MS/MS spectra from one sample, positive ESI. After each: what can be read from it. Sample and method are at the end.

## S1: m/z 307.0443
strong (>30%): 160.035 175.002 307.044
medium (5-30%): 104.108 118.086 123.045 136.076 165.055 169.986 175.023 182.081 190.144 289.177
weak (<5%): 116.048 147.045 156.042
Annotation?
Mass differences fit C5H8O4 to 175.002. By mass alone: 123.045 C7H7O2+, 104.108 C5H14NO+. tR 43 s.

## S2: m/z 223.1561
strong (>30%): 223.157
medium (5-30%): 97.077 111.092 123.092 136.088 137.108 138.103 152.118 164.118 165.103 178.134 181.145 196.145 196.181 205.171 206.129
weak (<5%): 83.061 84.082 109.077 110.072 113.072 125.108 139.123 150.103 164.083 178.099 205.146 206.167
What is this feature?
Mass differences fit H2O to 205.146, HCN to 196.145, C2H2O to 181.145, C3H9N to 164.083. Peaks explained: 196.145 C10H18N3O+, 181.145 C9H17N4+, 164.118 C9H14N3+, 123.092 C7H11N2+, 111.092 C6H11N2+, 97.077 C5H9N2+. Ion formula probably C11H19N4O+. Confidence 0.69. tR 20 s.

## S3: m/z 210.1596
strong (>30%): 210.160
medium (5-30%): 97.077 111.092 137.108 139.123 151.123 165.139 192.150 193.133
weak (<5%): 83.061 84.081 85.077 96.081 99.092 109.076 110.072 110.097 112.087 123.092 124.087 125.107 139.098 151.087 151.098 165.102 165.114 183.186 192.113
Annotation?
Mass differences fit NH3 to 193.133, H2O to 192.150, CH3NO to 165.139, C2H7N to 165.102. By mass alone: 165.114 C8H13N4+, 137.108 C8H13N2+, 111.092 C6H11N2+, 110.097 C7H12N+, 109.076 C6H9N2+, 97.077 C5H9N2+, 96.081 C6H10N+, 83.061 C4H7N2+. tR 20 s.

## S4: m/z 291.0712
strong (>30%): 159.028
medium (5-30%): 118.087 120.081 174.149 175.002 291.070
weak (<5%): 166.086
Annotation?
Ion formula probably C10H12N4NaO5+. A better scan would help confirm this. Confidence 0.54. tR 45 s.
Possible structures for C10H12N4O5 [M+Na]+ (probability): 25% Inosine, O=c1nc[nH]c2c1ncn2C1OC(CO)C(O)C1O | 75% not listed

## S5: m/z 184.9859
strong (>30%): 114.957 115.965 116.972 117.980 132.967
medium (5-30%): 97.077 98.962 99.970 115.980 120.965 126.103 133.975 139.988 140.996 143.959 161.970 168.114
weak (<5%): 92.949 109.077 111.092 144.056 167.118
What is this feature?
Reads as inorganic or metal-containing ion. Confidence 0.80. tR 38 s.

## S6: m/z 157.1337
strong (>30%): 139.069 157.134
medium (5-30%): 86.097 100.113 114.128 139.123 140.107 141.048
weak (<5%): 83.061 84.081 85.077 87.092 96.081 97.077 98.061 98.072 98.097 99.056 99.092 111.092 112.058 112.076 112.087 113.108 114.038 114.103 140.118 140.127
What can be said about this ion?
Mass differences fit NH3 to 140.107, H2O to 139.123, HNCO to 114.128. Assigned ions: 139.123 C8H15N2+, 114.128 C7H16N+, 100.113 C6H14N+, 86.097 C5H12N+. C8H17N2O+; most likely C8H16N2O as [M+H]+. No structure assigned. Confidence 0.71. tR 25 s.

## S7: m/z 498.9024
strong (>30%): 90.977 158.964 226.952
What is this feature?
Likely salt cluster ion: C7H3O10F6Na6+. Confidence 0.96. tR 27 s.

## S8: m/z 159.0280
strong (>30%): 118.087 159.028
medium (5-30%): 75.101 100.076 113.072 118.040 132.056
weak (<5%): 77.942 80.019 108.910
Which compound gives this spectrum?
Reads as inorganic or metal-containing ion. A better scan would help confirm this. Confidence 0.77. tR 52 s.

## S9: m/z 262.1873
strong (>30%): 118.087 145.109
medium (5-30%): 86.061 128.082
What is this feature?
By mass alone: 128.082 C5H10N3O+. tR 43 s.

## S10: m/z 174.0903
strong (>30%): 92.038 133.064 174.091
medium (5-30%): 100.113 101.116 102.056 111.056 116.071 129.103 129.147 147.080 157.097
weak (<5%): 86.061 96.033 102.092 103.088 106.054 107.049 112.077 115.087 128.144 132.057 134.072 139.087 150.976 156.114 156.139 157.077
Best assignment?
Mass differences fit HCN to 147.080. By mass alone: 134.072 C7H8N3+, 132.057 C7H6N3+, 112.077 C6H10NO+, 103.088 C4H11N2O+, 86.061 C4H8NO+. tR 27 s.

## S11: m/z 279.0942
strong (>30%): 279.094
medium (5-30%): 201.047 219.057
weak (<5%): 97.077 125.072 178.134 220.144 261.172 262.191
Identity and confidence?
Mass differences fit C6H6 to 201.047. By mass alone: 97.077 C5H9N2+. tR 23 s.

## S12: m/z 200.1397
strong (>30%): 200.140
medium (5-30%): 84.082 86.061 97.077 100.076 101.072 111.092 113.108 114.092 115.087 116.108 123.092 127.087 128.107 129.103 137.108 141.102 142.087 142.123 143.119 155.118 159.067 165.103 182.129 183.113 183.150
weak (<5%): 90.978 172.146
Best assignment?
Mass differences fit NH3 to 183.113, H2O to 182.129, H2O + NH3 to 165.103, CH3NO to 155.118. Assigned ions: 183.113 C9H15N2O2+, 182.129 C9H16N3O+, 155.118 C8H15N2O+, 141.102 C7H13N2O+, 129.103 C6H13N2O+, 128.107 C7H14NO+. Ion formula probably C9H18N3O2+. Confidence 0.89. tR 21 s.

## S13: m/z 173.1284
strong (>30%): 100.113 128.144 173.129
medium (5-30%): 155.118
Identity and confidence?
Assigned ions: 155.118 C8H15N2O+, 100.113 C6H14N+. C8H17N2O2+; most likely C8H16N2O2 as [M+H]+. No structure assigned. Confidence 0.86. tR 21 s.

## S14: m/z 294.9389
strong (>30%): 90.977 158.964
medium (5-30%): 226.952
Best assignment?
Reads as inorganic or metal-containing ion. Confidence 0.80. tR 28 s.

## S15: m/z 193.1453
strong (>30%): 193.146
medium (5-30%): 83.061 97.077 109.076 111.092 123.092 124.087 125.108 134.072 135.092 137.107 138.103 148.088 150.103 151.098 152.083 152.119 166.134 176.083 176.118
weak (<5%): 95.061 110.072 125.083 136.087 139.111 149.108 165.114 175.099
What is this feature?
Mass differences fit NH3 to 176.118, HCN to 166.134, C3H6 to 151.098, C2H7N to 148.088. Ion formula probably C10H17N4+. This spectrum alone may not be enough to confirm it. Confidence 0.84. tR 20 s.

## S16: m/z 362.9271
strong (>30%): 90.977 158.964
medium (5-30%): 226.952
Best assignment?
Likely salt cluster ion: C5H5O10Na6+. Confidence 0.94. tR 32 s.

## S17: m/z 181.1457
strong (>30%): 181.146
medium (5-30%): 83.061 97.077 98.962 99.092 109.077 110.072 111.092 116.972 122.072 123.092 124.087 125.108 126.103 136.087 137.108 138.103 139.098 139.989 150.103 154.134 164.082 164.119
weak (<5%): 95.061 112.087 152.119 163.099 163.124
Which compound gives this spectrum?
Mass differences fit NH3 to 164.119, C3H6 to 139.098, C2H7N to 136.087, C3H9N to 122.072. Peaks explained: 164.119 C9H14N3+, 154.134 C8H16N3+, 136.087 C7H10N3+, 123.092 C7H11N2+, 111.092 C6H11N2+, 97.077 C5H9N2+. Ion formula probably C9H17N4+. Confidence 0.88. tR 21 s.

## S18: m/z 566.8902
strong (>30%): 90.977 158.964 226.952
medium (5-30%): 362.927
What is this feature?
Reads as inorganic or metal-containing ion. Confidence 0.80. tR 31 s.

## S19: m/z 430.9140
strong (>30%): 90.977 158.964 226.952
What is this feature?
Likely salt cluster ion: C6H6O12Na7+. Confidence 0.84. tR 31 s.

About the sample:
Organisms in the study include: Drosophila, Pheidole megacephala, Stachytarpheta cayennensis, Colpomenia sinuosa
Acquired on: Q Exactive
Sample metadata: material: insect; latitude and longitude as deposited: 21.63 N, 158.05 W; method: C18 reverse phase, positive mode, Q Exactive; extract: methanol-water (4:1)
Data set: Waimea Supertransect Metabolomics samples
